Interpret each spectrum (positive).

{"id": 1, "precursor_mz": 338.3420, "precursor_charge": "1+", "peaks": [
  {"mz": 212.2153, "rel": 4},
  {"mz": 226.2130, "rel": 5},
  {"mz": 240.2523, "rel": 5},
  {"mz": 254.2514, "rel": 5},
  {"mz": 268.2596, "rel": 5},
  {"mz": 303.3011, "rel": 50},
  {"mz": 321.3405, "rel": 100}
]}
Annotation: Best ion formula, uncertain: C22H44NO+. tR 887 s.

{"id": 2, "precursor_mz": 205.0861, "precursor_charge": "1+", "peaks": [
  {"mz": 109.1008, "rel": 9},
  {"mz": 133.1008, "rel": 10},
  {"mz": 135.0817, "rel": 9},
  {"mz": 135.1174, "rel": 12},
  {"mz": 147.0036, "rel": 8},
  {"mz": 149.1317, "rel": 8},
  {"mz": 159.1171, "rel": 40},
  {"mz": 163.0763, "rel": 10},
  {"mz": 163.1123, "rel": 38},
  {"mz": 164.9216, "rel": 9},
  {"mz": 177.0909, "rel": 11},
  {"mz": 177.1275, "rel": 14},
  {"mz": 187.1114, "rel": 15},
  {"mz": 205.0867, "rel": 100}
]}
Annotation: Best ion formula, uncertain: C12H13O3+. This scan alone may not settle the call. tR 878 s.

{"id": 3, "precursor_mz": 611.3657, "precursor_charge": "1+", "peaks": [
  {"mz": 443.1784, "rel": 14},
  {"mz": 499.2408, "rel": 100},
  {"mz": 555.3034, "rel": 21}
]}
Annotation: Best ion formula, uncertain: C40H52O3P+. tR 936 s.
Candidates for C40H51O3P [M+H]+, with the chance of each: CC(C)(C)c1ccc(OP(Oc2ccc(-c3ccccc3)cc2)Oc2ccc(C(C)(C)C)cc2C(C)(C)C)c(C(C)(C)C)c1 (in silico): 10% | something else: 90%
Peak assignments: m/z 555.3034 C36H44O3P+ loss of C4H8 | m/z 499.2408 C32H36O3P+ loss of C8H16 | m/z 443.1784 C28H28O3P+ loss of C12H24

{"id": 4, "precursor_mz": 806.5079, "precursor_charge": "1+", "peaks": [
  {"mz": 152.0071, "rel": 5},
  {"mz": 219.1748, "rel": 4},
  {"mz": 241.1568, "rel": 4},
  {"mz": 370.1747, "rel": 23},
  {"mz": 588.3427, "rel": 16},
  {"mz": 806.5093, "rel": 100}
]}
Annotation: Tentatively CC(C)Cc1cc(Cn2c(=O)n(Cc3cc(CC(C)C)c(O)c(C(C)(C)C)c3)c(=O)n(Cc3cc(CC(C)C)c(O)c(C(C)(C)C)c3)c2=O)cc(C(C)(C)C)c1O or a related isomer (C48H69N3O6, [M+Na]+). tR 852 s.
Candidates for C48H69N3O6 [M+Na]+, with the chance of each: Irganox 3114, CC(C)(C)c1cc(Cn2c(=O)n(Cc3cc(C(C)(C)C)c(O)c(C(C)(C)C)c3)c(=O)n(Cc3cc(C(C)(C)C)c(O)c(C(C)(C)C)c3)c2=O)cc(C(C)(C)C)c1O: 30% | CC(C)Cc1cc(Cn2c(=O)n(Cc3cc(CC(C)C)c(O)c(C(C)(C)C)c3)c(=O)n(Cc3cc(CC(C)C)c(O)c(C(C)(C)C)c3)c2=O)cc(C(C)(C)C)c1O: 3% | something else: 67%
Peak assignments: m/z 806.5093 precursor | m/z 370.1747 C18H25N3NaO4+ | m/z 241.1568 C15H22NaO+ | m/z 219.1748 C15H23O+ | m/z 152.0071 C3H3N3NaO3+

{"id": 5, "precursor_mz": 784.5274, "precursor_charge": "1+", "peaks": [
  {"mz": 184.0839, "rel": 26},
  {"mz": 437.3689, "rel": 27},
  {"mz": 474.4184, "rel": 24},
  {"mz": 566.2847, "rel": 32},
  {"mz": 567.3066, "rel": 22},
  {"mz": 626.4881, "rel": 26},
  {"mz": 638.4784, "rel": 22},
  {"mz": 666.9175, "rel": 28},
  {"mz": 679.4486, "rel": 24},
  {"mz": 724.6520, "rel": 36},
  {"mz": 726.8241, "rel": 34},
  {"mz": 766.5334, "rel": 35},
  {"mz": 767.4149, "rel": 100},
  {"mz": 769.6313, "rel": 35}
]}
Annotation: Best ion formula, uncertain: C48H70N3O6+. Another ion of the same compound would help confirm this. tR 857 s.

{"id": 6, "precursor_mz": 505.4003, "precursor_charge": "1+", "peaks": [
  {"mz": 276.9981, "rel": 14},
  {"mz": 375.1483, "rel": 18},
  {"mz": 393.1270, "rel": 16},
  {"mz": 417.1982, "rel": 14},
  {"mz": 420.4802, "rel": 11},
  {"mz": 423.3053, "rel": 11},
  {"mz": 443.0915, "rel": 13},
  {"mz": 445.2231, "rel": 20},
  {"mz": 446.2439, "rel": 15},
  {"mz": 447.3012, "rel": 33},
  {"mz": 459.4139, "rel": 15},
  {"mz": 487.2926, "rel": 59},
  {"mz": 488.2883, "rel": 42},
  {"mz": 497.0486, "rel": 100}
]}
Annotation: Best ion formula, uncertain: C30H53N2O4+. This scan alone may not settle the call. Some main peaks are unassigned, so the spectrum may be mixed. tR 955 s.

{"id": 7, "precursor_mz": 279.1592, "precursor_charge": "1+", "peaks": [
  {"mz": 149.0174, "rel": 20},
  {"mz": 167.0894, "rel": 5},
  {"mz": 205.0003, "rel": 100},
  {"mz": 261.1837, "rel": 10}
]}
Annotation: The ion is C16H23O4+. This scan alone may not settle the call. Some main peaks are unassigned, so the spectrum may be mixed. tR 833 s.

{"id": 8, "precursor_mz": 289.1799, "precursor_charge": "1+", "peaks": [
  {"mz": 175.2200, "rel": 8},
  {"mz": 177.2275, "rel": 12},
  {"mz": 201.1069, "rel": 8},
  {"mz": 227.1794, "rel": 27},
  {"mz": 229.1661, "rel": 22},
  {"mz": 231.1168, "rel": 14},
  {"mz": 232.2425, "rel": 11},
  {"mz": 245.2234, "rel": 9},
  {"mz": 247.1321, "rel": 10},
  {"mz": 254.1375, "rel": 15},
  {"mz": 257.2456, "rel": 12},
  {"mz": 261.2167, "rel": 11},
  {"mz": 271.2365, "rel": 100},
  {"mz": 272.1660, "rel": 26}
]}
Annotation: Best ion formula, uncertain: C18H25O3+. Some main peaks are unassigned, so the spectrum may be mixed. tR 926 s.

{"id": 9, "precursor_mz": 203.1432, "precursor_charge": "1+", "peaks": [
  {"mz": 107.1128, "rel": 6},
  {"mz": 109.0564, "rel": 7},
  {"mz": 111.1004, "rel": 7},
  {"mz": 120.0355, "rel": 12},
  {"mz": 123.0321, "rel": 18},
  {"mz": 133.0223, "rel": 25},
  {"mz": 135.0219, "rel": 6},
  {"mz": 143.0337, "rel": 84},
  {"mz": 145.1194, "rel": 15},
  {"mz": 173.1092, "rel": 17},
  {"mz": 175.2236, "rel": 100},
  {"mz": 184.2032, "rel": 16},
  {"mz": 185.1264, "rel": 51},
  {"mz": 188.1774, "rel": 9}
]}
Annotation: Best ion formula, uncertain: C14H19O+. This scan alone may not settle the call. tR 856 s.

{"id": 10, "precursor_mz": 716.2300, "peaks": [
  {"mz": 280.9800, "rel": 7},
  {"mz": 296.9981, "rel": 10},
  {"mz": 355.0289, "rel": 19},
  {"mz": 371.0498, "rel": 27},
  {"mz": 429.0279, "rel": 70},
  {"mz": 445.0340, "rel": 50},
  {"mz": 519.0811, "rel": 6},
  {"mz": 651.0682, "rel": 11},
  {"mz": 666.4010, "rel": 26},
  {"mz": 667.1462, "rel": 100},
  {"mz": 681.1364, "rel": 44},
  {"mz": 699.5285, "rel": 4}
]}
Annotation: Reads as siloxane background ion. This scan alone may not settle the call. tR 905 s.

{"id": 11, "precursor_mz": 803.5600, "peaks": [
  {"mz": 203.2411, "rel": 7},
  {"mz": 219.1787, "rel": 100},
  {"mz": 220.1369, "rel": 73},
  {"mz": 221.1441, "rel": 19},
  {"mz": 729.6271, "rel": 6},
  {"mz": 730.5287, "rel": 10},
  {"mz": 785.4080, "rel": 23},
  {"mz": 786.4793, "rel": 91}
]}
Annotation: Best ion formula, uncertain: C48H73N4O6+. The selected precursor is its M+2 isotope peak. tR 862 s.

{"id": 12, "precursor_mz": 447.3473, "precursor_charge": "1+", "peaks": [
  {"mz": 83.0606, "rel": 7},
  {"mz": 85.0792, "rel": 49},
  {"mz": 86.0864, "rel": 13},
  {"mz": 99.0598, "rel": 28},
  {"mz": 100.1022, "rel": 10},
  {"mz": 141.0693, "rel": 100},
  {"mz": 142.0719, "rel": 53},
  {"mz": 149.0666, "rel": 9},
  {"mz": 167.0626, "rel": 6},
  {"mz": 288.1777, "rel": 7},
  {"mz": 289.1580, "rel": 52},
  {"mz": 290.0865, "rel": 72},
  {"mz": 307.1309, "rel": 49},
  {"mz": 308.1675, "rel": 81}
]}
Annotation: Best ion formula, uncertain: C28H47O4+. Some main peaks are unassigned, so the spectrum may be mixed. tR 885 s.

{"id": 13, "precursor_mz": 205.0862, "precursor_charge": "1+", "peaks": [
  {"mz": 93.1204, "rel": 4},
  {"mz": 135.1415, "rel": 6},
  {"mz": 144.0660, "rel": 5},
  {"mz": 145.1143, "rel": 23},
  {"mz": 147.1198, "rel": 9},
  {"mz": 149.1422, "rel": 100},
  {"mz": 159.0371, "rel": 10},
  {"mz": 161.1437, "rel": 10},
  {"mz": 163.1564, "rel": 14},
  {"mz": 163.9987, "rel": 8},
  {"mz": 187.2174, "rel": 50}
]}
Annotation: Best ion formula, uncertain: C12H13O3+. This scan alone may not settle the call. Some main peaks are unassigned, so the spectrum may be mixed. tR 932 s.

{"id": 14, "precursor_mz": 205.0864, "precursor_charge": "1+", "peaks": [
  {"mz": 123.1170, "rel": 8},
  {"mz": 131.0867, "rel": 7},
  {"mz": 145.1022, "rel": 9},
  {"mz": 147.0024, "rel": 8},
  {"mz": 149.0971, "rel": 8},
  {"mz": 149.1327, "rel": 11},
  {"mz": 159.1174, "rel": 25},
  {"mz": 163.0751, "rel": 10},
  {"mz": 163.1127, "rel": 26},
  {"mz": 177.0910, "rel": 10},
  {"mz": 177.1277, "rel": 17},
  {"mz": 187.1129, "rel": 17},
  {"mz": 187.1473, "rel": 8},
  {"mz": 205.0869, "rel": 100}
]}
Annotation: The ion is C12H13O3+. This scan alone may not settle the call. tR 843 s.

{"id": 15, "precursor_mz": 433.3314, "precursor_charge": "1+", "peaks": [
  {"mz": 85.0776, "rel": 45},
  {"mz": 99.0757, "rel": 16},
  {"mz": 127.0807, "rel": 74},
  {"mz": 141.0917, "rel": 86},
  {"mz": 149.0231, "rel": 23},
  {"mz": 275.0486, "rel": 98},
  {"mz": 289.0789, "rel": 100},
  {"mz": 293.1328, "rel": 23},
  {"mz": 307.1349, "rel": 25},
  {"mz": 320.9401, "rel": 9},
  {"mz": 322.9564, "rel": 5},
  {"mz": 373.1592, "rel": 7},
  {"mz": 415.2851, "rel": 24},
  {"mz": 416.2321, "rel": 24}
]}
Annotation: Best ion formula, uncertain: C27H45O4+. Some main peaks are unassigned, so the spectrum may be mixed. tR 953 s.

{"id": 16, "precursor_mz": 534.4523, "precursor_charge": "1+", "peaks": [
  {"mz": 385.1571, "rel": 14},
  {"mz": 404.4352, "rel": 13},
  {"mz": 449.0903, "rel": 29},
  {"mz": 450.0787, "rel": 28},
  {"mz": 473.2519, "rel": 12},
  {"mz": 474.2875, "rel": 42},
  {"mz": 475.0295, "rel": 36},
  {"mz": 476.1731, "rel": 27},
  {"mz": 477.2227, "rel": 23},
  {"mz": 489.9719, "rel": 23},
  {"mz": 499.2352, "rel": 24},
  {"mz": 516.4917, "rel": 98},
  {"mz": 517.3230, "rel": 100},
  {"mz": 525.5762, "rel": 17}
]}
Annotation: Best ion formula, uncertain: C33H60NO4+. This scan alone may not settle the call. Some main peaks are unassigned, so the spectrum may be mixed. tR 918 s.

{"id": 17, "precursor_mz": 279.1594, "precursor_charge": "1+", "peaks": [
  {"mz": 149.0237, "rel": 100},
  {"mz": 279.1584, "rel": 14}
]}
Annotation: Tentatively Dibutyl phthalate, CCCCOC(=O)c1ccccc1C(=O)OCCCC or a related isomer (C16H22O4, [M+H]+). tR 859 s.
Candidates for C16H22O4 [M+H]+, with the chance of each: Dibutyl phthalate, CCCCOC(=O)c1ccccc1C(=O)OCCCC: 52% | Diisobutyl phthalate, CC(C)COC(=O)c1ccccc1C(=O)OCC(C)C: 5% | Octyl hydrogen phthalate, CCCCCCCCOC(=O)c1ccccc1C(=O)O: 4% | something else: 39%
Peak assignments: m/z 279.1584 precursor | m/z 149.0237 C8H5O3+ loss of C8H18O

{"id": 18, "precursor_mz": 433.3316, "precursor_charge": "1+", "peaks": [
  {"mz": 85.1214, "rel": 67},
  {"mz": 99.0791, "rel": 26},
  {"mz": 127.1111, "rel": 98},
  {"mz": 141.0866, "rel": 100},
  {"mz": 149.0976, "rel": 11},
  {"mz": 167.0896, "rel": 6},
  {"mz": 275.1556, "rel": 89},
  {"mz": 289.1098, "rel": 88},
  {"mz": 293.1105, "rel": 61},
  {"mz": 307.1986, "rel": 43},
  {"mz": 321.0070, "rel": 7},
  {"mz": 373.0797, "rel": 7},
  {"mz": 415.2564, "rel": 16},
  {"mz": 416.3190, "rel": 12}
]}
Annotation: Best ion formula, uncertain: C27H45O4+. Some main peaks are unassigned, so the spectrum may be mixed. tR 836 s.

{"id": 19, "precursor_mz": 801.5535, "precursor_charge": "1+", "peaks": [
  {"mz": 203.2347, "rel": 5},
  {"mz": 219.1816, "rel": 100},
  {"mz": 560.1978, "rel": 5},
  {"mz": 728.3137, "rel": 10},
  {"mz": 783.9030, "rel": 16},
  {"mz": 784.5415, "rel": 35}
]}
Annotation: [M+NH4]+ of C48H69N3O6; best candidate, uncertain: Irganox 3114, CC(C)(C)c1cc(Cn2c(=O)n(Cc3cc(C(C)(C)C)c(O)c(C(C)(C)C)c3)c(=O)n(Cc3cc(C(C)(C)C)c(O)c(C(C)(C)C)c3)c2=O)cc(C(C)(C)C)c1O. This scan alone may not settle the call. tR 864 s.
Candidates for C48H69N3O6 [M+NH4]+, with the chance of each: Irganox 3114, CC(C)(C)c1cc(Cn2c(=O)n(Cc3cc(C(C)(C)C)c(O)c(C(C)(C)C)c3)c(=O)n(Cc3cc(C(C)(C)C)c(O)c(C(C)(C)C)c3)c2=O)cc(C(C)(C)C)c1O: 57% | something else: 43%
Peak assignments: m/z 219.1816 C9H23N4O2+

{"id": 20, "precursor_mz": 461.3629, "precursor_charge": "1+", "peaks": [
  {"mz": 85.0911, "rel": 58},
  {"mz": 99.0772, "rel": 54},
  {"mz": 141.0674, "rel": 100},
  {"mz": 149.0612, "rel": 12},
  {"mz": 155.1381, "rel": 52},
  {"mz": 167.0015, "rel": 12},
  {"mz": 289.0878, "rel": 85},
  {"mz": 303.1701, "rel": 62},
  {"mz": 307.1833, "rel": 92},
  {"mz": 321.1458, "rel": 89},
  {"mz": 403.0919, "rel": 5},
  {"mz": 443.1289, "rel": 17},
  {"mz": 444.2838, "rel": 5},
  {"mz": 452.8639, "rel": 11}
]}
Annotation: The ion is C29H49O4+. This scan alone may not settle the call. Some main peaks are unassigned, so the spectrum may be mixed. tR 939 s.

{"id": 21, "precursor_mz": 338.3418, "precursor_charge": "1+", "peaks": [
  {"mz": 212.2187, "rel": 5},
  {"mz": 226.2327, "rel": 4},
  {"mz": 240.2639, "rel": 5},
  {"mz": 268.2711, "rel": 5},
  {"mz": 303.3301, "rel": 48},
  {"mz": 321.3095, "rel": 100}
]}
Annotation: The ion is C22H44NO+. This scan alone may not settle the call. Some main peaks are unassigned, so the spectrum may be mixed. tR 910 s.

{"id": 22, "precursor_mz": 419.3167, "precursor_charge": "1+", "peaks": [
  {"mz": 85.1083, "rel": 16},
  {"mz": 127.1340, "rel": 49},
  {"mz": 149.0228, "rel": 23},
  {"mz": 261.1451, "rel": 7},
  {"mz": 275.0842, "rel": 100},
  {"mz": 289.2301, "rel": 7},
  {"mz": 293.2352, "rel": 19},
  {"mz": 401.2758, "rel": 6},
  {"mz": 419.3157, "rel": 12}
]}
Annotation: Best ion formula, uncertain: C26H43O4+. This scan alone may not settle the call. Some main peaks are unassigned, so the spectrum may be mixed. tR 840 s.

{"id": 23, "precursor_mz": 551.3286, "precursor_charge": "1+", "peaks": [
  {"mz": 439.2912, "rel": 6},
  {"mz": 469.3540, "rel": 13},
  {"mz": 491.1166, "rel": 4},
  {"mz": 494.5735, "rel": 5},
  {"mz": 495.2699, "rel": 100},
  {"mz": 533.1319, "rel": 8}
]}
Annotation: The ion is C34H48O4P+. This scan alone may not settle the call. tR 912 s.

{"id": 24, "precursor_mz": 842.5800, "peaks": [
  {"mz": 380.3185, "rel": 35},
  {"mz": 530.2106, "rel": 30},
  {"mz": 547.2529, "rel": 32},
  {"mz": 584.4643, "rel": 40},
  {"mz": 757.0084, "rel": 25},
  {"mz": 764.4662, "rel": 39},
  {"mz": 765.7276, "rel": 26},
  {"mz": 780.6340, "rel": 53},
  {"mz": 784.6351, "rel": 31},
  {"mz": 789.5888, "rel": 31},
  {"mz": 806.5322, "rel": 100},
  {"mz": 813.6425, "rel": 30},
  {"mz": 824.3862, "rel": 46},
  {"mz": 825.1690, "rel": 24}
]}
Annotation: Best ion formula, uncertain: C50H76N5O6+. Another ion of the same compound would help confirm this. tR 864 s.

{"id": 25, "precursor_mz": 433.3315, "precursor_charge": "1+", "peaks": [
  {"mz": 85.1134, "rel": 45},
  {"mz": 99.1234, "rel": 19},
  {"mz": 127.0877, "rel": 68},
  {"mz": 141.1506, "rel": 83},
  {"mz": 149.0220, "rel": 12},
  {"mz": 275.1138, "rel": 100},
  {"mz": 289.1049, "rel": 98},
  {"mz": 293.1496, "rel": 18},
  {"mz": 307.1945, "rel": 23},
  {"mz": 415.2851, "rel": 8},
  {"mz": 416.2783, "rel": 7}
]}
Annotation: Best ion formula, uncertain: C27H45O4+. This scan alone may not settle the call. Some main peaks are unassigned, so the spectrum may be mixed. tR 872 s.

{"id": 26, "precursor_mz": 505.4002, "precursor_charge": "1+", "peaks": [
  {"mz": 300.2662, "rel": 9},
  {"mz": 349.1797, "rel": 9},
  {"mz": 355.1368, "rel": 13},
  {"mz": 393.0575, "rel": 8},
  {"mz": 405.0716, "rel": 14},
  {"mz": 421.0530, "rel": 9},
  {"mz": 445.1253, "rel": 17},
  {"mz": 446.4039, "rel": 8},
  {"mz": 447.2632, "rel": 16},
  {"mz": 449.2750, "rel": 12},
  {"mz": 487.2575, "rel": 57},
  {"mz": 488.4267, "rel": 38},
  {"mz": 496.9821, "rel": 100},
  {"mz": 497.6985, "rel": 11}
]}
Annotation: Best ion formula, uncertain: C30H53N2O4+. This scan alone may not settle the call. Some main peaks are unassigned, so the spectrum may be mixed. tR 929 s.

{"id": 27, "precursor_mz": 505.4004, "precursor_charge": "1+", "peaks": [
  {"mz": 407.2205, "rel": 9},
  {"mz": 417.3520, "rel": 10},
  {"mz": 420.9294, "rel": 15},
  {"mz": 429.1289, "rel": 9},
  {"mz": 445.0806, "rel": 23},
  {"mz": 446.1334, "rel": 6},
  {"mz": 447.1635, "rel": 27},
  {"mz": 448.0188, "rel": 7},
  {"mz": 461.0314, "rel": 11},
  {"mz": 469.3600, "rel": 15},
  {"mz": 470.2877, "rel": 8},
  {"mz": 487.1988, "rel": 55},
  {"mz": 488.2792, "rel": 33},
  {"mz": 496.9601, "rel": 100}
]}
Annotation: Best ion formula, uncertain: C30H53N2O4+. This scan alone may not settle the call. Some main peaks are unassigned, so the spectrum may be mixed. tR 886 s.

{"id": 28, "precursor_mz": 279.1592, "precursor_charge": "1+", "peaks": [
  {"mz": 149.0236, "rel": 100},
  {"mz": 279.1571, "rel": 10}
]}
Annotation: C16H23O4+; most likely C16H22O4 as [M+H]+. No structure assigned. tR 880 s.
Candidates for C16H22O4 [M+H]+, with the chance of each: Octyl hydrogen phthalate, CCCCCCCCOC(=O)c1ccccc1C(=O)O: 32% | Dibutyl phthalate, CCCCOC(=O)c1ccccc1C(=O)OCCCC: 7% | Diisobutyl phthalate, CC(C)COC(=O)c1ccccc1C(=O)OCC(C)C: 6% | something else: 55%
Peak assignments: m/z 279.1571 precursor | m/z 149.0236 C8H5O3+ loss of C8H18O

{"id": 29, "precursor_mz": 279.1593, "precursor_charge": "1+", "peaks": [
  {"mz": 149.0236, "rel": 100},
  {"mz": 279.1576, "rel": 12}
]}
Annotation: Tentatively Dibutyl phthalate, CCCCOC(=O)c1ccccc1C(=O)OCCCC or a related isomer (C16H22O4, [M+H]+). Class: Benzene and substituted derivatives. tR 943 s.
Candidates for C16H22O4 [M+H]+, with the chance of each: Dibutyl phthalate, CCCCOC(=O)c1ccccc1C(=O)OCCCC: 51% | Diisobutyl phthalate, CC(C)COC(=O)c1ccccc1C(=O)OCC(C)C: 7% | MEHP, CCCCC(CC)COC(=O)c1ccccc1C(=O)O: 5% | something else: 37%
Peak assignments: m/z 279.1576 precursor | m/z 149.0236 C8H5O3+ loss of C8H18O

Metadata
Instrument: LTQ Velos ETD
Method: LC-MS/MS lipidomics, positive mode
Run type: pooled QC
Dataset: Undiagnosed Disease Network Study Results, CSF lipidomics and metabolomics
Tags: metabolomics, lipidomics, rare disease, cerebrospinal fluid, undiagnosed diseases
